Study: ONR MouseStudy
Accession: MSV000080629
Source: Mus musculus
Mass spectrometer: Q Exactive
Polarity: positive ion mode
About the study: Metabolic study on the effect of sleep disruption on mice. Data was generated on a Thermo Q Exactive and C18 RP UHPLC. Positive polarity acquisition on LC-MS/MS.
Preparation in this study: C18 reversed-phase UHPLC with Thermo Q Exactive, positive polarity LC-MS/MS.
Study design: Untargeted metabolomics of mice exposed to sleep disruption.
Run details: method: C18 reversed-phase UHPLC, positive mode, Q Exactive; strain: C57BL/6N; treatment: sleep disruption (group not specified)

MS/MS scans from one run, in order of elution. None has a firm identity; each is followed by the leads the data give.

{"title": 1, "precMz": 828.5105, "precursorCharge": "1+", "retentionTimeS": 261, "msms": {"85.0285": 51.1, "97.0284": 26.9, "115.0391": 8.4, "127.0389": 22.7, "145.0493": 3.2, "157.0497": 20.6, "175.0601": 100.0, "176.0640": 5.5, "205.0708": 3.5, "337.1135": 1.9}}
Ion C43H74NO14+, likely [M+NH4]+ of C43H70O14; structure open.
Peak assignments: 85.0285 = C4H5O2+; 97.0284 = C5H5O2+; 115.0391 = C5H7O3+; 127.0389 = C6H7O3+; 157.0497 = C7H9O4+; 175.0601 = C7H11O5+

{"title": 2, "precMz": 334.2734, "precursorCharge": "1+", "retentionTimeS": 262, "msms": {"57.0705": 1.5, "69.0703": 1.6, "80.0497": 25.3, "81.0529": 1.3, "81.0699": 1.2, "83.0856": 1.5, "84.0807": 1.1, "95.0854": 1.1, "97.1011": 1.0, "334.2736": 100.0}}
[M]+ of C21H36NO2; probably 16-pyridin-1-ium-1-ylhexadecanoic acid, O=C(O)CCCCCCCCCCCCCCC[n+]1ccccc1 or a near isomer.
Peak assignments: 57.0705 = C4H9+; 69.0703 = C5H9+; 80.0497 = C5H6N+; 81.0699 = C6H9+; 83.0856 = C6H11+; 84.0807 = C5H10N+; 95.0854 = C7H11+; 97.1011 = C7H13+; 334.2736 = C21H36NO2+ (precursor)
Candidates for C21H36NO2 [M]+, with the chance of each: 0.72 16-pyridin-1-ium-1-ylhexadecanoic acid, O=C(O)CCCCCCCCCCCCCCC[n+]1ccccc1; 0.28 not listed

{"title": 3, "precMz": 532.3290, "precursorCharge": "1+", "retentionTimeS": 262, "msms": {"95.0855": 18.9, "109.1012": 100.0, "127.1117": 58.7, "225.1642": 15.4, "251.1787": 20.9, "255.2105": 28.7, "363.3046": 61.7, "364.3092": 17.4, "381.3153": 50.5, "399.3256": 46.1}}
Best ion formula, uncertain: C27H50NO7S+.
Peak assignments: 95.0855 = C7H11+; 109.1012 = C8H13+; 127.1117 = C8H15O+; 225.1642 = C17H21+; 251.1787 = C19H23+; 255.2105 = C19H27+

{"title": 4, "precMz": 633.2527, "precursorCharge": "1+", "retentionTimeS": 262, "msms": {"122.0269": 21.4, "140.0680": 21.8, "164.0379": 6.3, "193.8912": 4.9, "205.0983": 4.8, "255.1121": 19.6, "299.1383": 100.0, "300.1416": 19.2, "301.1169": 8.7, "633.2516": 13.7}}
Best ion formula, uncertain: C33H37N4O9+.
Peak assignments: 205.0983 = C11H13N2O2+; 255.1121 = C15H15N2O2+; 299.1383 = C17H19N2O3+; 301.1169 = C16H17N2O4+; 633.2516 = C33H37N4O9+ (precursor)

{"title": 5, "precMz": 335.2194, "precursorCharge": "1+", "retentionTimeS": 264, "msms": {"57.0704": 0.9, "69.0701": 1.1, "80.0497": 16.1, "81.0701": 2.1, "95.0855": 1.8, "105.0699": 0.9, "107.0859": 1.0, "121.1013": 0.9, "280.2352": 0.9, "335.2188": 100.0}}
Ion C18H32NaO4+, likely [M+Na]+ of C18H32O4; structure open.

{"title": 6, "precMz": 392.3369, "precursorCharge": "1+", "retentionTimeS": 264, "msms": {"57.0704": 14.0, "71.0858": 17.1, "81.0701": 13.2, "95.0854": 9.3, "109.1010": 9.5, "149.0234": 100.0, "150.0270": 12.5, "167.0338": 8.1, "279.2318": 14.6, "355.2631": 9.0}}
Low-mass fragments fit 109.1010 C8H13+, 95.0854 C7H11+, 81.0701 C6H9+, 71.0858 C5H11+, 57.0704 C4H9+. No formula scored well. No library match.

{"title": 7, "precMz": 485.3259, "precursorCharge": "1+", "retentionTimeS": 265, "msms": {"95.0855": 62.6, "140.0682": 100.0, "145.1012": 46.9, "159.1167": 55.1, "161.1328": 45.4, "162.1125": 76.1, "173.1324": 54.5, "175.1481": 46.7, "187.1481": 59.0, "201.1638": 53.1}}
Ion C30H45O5+, likely [M+H]+ of C30H44O5; structure open.
Peak assignments: 95.0855 = C7H11+; 145.1012 = C11H13+; 159.1167 = C12H15+; 161.1328 = C12H17+; 173.1324 = C13H17+; 175.1481 = C13H19+; 187.1481 = C14H19+; 201.1638 = C15H21+

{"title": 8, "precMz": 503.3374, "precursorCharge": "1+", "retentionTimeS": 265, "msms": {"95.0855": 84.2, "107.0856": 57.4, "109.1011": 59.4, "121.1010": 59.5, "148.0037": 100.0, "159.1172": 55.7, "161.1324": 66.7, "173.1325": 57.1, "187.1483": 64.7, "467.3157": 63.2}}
Composition C30H47O6+; not identified further.
Peak assignments: 95.0855 = C7H11+; 107.0856 = C8H11+; 109.1011 = C8H13+; 121.1010 = C9H13+; 159.1172 = C12H15+; 161.1324 = C12H17+; 173.1325 = C13H17+; 187.1483 = C14H19+; 467.3157 = C30H43O4+

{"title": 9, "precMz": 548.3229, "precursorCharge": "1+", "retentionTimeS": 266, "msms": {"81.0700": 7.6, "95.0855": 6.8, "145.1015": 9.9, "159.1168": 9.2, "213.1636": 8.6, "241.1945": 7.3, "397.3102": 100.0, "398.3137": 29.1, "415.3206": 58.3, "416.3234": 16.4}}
Ion C27H50NO8S+, likely [M+NH4]+ of C27H46O8S; structure open.

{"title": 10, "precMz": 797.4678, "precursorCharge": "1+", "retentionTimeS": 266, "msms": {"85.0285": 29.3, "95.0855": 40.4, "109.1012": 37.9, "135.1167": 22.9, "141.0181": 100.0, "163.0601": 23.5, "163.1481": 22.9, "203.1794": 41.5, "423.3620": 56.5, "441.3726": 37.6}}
Tentatively Soyasaponin III, CC1(C)CC(O)C2(C)CCC3(C)C(=CCC4C5(C)CCC(OC6OC(C(=O)O)C(O)C(O)C6OC6OC(CO)C(O)C(O)C6O)C(C)(CO)C5CCC43C)C2C1 or a related isomer (C42H68O14, [M+H]+).
Peak assignments: 85.0285 = C4H5O2+; 95.0855 = C7H11+; 109.1012 = C8H13+; 135.1167 = C10H15+; 141.0181 = C6H5O4+; 163.0601 = C6H11O5+; 163.1481 = C12H19+; 203.1794 = C15H23+; 423.3620 = C30H47O+; 441.3726 = C30H49O2+
Candidates for C42H68O14 [M+H]+, with the chance of each: 0.29 Soyasaponin III, CC1(C)CC(O)C2(C)CCC3(C)C(=CCC4C5(C)CCC(OC6OC(C(=O)O)C(O)C(O)C6OC6OC(CO)C(O)C(O)C6O)C(C)(CO)C5CCC43C)C2C1; 0.71 not listed

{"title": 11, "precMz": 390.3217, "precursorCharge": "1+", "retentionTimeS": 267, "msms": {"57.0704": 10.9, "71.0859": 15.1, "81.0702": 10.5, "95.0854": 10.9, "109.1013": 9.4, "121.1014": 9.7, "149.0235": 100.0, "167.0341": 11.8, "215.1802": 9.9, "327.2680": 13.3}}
Composition C21H44NO5+; not identified further. A better scan would help confirm this.

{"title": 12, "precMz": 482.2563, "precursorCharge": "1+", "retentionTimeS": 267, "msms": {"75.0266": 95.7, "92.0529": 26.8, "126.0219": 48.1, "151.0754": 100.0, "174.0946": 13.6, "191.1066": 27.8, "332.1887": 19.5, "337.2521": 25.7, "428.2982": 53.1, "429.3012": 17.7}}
Ion C25H40NO6S+, likely [M+H]+ of C25H39NO6S; structure open.
Peak assignments: 75.0266 = C3H7S+; 92.0529 = C3H10NS+; 126.0219 = C2H8NO3S+; 151.0754 = C9H11O2+; 174.0946 = C8H16NOS+; 191.1066 = C12H15O2+; 332.1887 = C16H30NO4S+; 337.2521 = C24H33O+
Candidates for C25H39NO6S [M+H]+, with the chance of each: 0.15 CC(=CCCC1(C)CCc2cc(O)c(C)c(C)c2O1)CCCC(C)C(=O)NCCS(=O)(=O)O (in silico); 0.85 not listed

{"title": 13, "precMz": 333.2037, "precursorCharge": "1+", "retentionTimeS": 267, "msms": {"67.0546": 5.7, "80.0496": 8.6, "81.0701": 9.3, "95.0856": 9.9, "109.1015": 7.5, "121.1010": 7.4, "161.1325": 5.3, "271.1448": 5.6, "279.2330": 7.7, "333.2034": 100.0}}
Best ion formula, uncertain: C18H30NaO4+.
Peak assignments: 67.0546 = C5H7+; 81.0701 = C6H9+; 95.0856 = C7H11+; 109.1015 = C8H13+; 121.1010 = C9H13+; 161.1325 = C12H17+; 333.2034 = C18H30NaO4+ (precursor)

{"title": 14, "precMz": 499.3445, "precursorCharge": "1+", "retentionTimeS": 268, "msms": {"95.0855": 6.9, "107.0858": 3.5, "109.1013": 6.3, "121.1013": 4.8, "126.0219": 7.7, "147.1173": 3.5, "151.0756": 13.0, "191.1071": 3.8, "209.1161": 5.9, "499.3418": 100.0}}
Best ion formula, uncertain: C31H47O5+. A better scan would help confirm this.
Peak assignments: 95.0855 = C7H11+; 107.0858 = C8H11+; 109.1013 = C8H13+; 121.1013 = C9H13+; 147.1173 = C11H15+; 151.0756 = C9H11O2+; 191.1071 = C12H15O2+; 209.1161 = C12H17O3+; 499.3418 = C31H47O5+ (precursor)

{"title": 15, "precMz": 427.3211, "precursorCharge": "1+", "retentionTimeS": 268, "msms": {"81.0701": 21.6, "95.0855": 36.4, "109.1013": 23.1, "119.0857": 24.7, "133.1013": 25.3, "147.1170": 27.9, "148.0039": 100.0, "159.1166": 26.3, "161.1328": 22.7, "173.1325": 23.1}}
Best ion formula, uncertain: C28H43O3+.
Peak assignments: 81.0701 = C6H9+; 95.0855 = C7H11+; 109.1013 = C8H13+; 119.0857 = C9H11+; 133.1013 = C10H13+; 147.1170 = C11H15+; 159.1166 = C12H15+; 161.1328 = C12H17+; 173.1325 = C13H17+

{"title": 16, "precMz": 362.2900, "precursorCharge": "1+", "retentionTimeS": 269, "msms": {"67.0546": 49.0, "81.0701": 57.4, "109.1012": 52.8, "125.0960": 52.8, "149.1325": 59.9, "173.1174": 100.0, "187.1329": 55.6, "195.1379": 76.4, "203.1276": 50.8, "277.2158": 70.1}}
Ion C19H40NO5+, likely [M+NH4]+ of C19H36O5; structure open. Class: Fatty Acyls.
Peak assignments: 67.0546 = C5H7+; 81.0701 = C6H9+; 109.1012 = C8H13+; 125.0960 = C8H13O+; 149.1325 = C11H17+; 173.1174 = C9H17O3+; 187.1329 = C10H19O3+; 195.1379 = C12H19O2+; 203.1276 = C10H19O4+; 277.2158 = C18H29O2+

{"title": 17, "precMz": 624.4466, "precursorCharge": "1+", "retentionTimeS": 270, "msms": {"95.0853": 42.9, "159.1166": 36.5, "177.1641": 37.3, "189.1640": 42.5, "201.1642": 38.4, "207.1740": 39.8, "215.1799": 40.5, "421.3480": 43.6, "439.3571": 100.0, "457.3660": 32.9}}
Ion C35H62NO8+, likely [M+NH4]+ of C35H58O8; structure open. Class: Prenol lipids.
Peak assignments: 95.0853 = C7H11+; 159.1166 = C12H15+; 177.1641 = C13H21+; 189.1640 = C14H21+; 201.1642 = C15H21+; 207.1740 = C14H23O+; 215.1799 = C16H23+; 457.3660 = C30H49O3+
Candidates for C35H58O8 [M+NH4]+, with the chance of each: 0.13 CC1(C)CC2C3=CCC4C5(C)CCC(O)C(C)(CO)C5CCC4(C)C3(C)CCC2(C)C(OC2OCC(O)C(O)C2O)C1O; 0.05 CC1(C)CC2C3=CCC4C5(C)CCC(O)C(C)(CO)C5CCC4(C)C3(C)CCC2(C)C(O)C1OC1OCC(O)C(O)C1O; 0.82 not listed

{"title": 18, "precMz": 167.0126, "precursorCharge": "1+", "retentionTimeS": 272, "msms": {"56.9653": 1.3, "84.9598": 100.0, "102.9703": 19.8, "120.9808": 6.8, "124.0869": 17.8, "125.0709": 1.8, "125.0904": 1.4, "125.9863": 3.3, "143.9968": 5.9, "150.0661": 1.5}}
Reads as calcium adduct ion (CaC5H7N2O2+).

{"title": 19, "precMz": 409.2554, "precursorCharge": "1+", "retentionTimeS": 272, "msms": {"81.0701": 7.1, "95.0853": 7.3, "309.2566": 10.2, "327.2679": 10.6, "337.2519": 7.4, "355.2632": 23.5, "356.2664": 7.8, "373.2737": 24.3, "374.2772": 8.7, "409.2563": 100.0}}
Ion C21H38NaO6+, likely [M+Na]+ of C21H38O6; structure open. Another ion of the same compound would help confirm this.
Peak assignments: 81.0701 = C6H9+; 95.0853 = C7H11+; 409.2563 = C21H38NaO6+ (precursor)

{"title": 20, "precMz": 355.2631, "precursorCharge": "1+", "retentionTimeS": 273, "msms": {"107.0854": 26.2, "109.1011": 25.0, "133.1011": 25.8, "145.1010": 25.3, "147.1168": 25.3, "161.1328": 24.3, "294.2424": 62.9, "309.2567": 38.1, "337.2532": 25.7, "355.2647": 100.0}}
Composition C24H35O2+; not identified further. May be an in-source fragment.
Peak assignments: 107.0854 = C8H11+; 109.1011 = C8H13+; 133.1011 = C10H13+; 145.1010 = C11H13+; 147.1168 = C11H15+; 161.1328 = C12H17+; 309.2567 = C23H33+; 337.2532 = C24H33O+; 355.2647 = C24H35O2+ (precursor)

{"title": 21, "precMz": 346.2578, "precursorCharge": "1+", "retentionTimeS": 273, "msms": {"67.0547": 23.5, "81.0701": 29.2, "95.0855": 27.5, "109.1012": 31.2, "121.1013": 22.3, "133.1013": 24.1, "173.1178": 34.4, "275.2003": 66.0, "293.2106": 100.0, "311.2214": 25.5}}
A weak lead: FA 18:2;O3, C18H32O5, [M+NH4]+.
Peak assignments: 67.0547 = C5H7+; 81.0701 = C6H9+; 95.0855 = C7H11+; 109.1012 = C8H13+; 121.1013 = C9H13+; 133.1013 = C10H13+; 173.1178 = C9H17O3+; 275.2003 = C18H27O2+; 293.2106 = C18H29O3+; 311.2214 = C18H31O4+

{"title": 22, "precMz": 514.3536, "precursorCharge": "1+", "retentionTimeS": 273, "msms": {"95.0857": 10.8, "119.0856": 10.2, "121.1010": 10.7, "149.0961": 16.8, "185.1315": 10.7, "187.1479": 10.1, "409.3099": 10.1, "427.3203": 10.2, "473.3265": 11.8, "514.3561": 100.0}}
Best ion formula, uncertain: C31H48NO5+. A better scan would help confirm this.
Peak assignments: 95.0857 = C7H11+; 119.0856 = C9H11+; 121.1010 = C9H13+; 149.0961 = C10H13O+; 185.1315 = C14H17+; 187.1479 = C14H19+; 409.3099 = C28H41O2+; 427.3203 = C28H43O3+; 473.3265 = C29H45O5+; 514.3561 = C31H48NO5+ (precursor)

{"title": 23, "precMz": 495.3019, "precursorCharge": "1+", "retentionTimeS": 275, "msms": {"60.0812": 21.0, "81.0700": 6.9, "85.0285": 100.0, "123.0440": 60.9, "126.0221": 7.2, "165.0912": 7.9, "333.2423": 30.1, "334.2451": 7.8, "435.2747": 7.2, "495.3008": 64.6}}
Low-mass fragments fit 85.0285 C4H5O2+, 81.0700 C6H9+, 60.0812 C3H10N+. No formula scored well. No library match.

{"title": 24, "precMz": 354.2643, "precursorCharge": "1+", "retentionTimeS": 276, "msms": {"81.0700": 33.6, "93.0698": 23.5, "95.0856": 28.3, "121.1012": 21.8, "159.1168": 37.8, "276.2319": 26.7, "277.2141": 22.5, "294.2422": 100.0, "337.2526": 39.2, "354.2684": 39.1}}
Ion C20H36NO4+, likely [M+H]+ of C20H35NO4; structure open.
Peak assignments: 81.0700 = C6H9+; 93.0698 = C7H9+; 95.0856 = C7H11+; 121.1012 = C9H13+; 159.1168 = C12H15+; 276.2319 = C18H30NO+; 294.2422 = C18H32NO2+

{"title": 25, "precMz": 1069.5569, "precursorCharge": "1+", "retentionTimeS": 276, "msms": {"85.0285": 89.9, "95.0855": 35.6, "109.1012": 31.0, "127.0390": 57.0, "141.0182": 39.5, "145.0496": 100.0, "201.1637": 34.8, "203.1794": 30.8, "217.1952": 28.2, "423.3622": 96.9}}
[M+H]+ of C54H84O21; probably Soyasaponin bg, CC1=C(O)C(=O)CC(OC2CC(C)(C)CC3C4=CCC5C6(C)CCC(OC7OC(C(=O)O)C(O)C(O)C7OC7OC(CO)C(O)C(O)C7OC7OC(C)C(O)C(O)C7O)C(C)(CO)C6CCC5(C)C4(C)CCC23C)O1 or a near isomer.
Peak assignments: 85.0285 = C4H5O2+; 95.0855 = C7H11+; 109.1012 = C8H13+; 127.0390 = C6H7O3+; 141.0182 = C6H5O4+; 145.0496 = C6H9O4+; 201.1637 = C15H21+; 203.1794 = C15H23+; 217.1952 = C16H25+; 423.3622 = C30H47O+
Candidates, with the chance of each: 0.21 Soyasaponin bg, CC1=C(O)C(=O)CC(OC2CC(C)(C)CC3C4=CCC5C6(C)CCC(OC7OC(C(=O)O)C(O)C(O)C7OC7OC(CO)C(O)C(O)C7OC7OC(C)C(O)C(O)C7O)C(C)(CO)C6CCC5(C)C4(C)CCC23C)O1 as [M+H]+; 0.03 Primulic acid, CC1OC(OC2C(OC3CCC4(C)C(CCC5(C)C4CC=C4C6CC(C)(C)CCC6(CO)C(O)CC45C)C3(C)C)OC(C(=O)O)C(OC3OC(COC4OC(CO)C(O)C(O)C4O)C(O)C(O)C3O)C2O)C(O)C(O)C1O as [M+H-2H2O]+; 0.76 not listed

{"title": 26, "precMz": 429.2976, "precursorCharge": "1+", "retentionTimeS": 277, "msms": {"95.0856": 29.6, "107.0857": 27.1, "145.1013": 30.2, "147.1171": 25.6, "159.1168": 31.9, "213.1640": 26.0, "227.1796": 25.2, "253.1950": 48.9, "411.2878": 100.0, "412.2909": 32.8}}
Best ion formula, uncertain: C27H41O4+.
Peak assignments: 95.0856 = C7H11+; 107.0857 = C8H11+; 145.1013 = C11H13+; 147.1171 = C11H15+; 159.1168 = C12H15+; 213.1640 = C16H21+; 227.1796 = C17H23+; 253.1950 = C19H25+; 411.2878 = C27H39O3+

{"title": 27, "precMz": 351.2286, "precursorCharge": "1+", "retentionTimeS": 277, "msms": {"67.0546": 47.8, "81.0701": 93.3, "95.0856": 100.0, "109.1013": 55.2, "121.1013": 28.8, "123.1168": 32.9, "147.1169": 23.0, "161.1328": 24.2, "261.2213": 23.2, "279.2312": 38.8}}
Low-mass fragments fit 161.1328 C12H17+, 147.1169 C11H15+, 123.1168 C9H15+, 121.1013 C9H13+, 109.1013 C8H13+, 95.0856 C7H11+, 81.0701 C6H9+, 67.0546 C5H7+. Candidate ion formulas, none certain: C19H31N2O4+ (100% of fragment height). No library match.

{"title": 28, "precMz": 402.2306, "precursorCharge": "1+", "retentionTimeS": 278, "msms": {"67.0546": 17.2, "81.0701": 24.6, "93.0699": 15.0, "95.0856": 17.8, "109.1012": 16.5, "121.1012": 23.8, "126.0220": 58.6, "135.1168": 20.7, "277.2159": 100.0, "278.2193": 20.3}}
A weak lead: FA 18:3;O amide of taurine, C20H35NO5S, [M+H]+.
Peak assignments: 67.0546 = C5H7+; 81.0701 = C6H9+; 93.0699 = C7H9+; 95.0856 = C7H11+; 109.1012 = C8H13+; 121.1012 = C9H13+; 126.0220 = C2H8NO3S+; 135.1168 = C10H15+; 277.2159 = C18H29O2+

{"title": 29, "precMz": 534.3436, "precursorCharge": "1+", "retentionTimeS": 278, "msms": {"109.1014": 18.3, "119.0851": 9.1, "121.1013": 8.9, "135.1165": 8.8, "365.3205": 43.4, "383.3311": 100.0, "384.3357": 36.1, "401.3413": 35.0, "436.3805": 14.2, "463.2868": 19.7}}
Ion C27H52NO7S+, likely [M+NH4]+ of C27H48O7S; structure open.

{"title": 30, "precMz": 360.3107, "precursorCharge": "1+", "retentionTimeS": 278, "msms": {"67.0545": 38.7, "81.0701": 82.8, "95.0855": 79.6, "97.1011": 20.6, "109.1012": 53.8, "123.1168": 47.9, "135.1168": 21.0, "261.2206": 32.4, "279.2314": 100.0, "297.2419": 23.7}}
Ion C20H42NO4+, likely [M+NH4]+ of C20H38O4; structure open.
Peak assignments: 67.0545 = C5H7+; 81.0701 = C6H9+; 95.0855 = C7H11+; 97.1011 = C7H13+; 109.1012 = C8H13+; 123.1168 = C9H15+; 135.1168 = C10H15+; 261.2206 = C18H29O+; 279.2314 = C18H31O2+; 297.2419 = C18H33O3+

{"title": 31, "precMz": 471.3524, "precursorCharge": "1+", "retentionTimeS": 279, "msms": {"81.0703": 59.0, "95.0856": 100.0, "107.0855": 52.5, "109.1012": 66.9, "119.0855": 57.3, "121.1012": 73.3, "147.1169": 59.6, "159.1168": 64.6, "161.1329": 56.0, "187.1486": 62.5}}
Low-mass fragments fit 161.1329 C12H17+, 159.1168 C12H15+, 147.1169 C11H15+, 121.1012 C9H13+, 119.0855 C9H11+, 109.1012 C8H13+, 107.0855 C8H11+, 95.0856 C7H11+, 81.0703 C6H9+. No formula scored well. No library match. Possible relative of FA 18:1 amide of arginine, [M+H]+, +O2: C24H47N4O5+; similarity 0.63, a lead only.

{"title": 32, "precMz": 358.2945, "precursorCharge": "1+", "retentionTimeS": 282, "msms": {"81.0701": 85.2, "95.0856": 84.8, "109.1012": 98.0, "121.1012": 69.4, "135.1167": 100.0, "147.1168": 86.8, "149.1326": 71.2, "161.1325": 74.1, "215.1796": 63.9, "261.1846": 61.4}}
Composition C20H40NO4+; not identified further. Class: Fatty Acyls. A better scan would help confirm this.
Peak assignments: 81.0701 = C6H9+; 95.0856 = C7H11+; 109.1012 = C8H13+; 121.1012 = C9H13+; 135.1167 = C10H15+; 147.1168 = C11H15+; 149.1326 = C11H17+; 161.1325 = C12H17+

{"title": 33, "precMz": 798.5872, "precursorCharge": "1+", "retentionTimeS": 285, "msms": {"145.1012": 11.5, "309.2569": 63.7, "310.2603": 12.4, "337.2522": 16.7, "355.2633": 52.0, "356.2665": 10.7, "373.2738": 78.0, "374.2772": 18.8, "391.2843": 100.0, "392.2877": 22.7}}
[2M+NH4]+ of C24H38O4; probably 12-Ketolithocholic acid, CC(CCC(=O)O)C1CCC2C3CCC4CC(O)CCC4(C)C3CC(=O)C12C or a near isomer. Class: Steroids and steroid derivatives. Another ion of the same compound would help confirm this.
Peak assignments: 145.1012 = C11H13+; 309.2569 = C23H33+; 337.2522 = C24H33O+; 355.2633 = C24H35O2+; 373.2738 = C24H37O3+; 391.2843 = C24H39O4+

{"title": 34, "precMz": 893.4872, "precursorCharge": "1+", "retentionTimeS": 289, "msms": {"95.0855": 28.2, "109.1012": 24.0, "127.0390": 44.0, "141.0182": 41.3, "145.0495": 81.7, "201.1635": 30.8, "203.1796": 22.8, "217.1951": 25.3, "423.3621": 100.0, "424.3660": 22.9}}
Best ion formula, uncertain: C47H73O16+.
Peak assignments: 95.0855 = C7H11+; 109.1012 = C8H13+; 127.0390 = C6H7O3+; 141.0182 = C6H5O4+; 145.0495 = C6H9O4+; 201.1635 = C15H21+; 203.1796 = C15H23+; 217.1951 = C16H25+; 423.3621 = C30H47O+
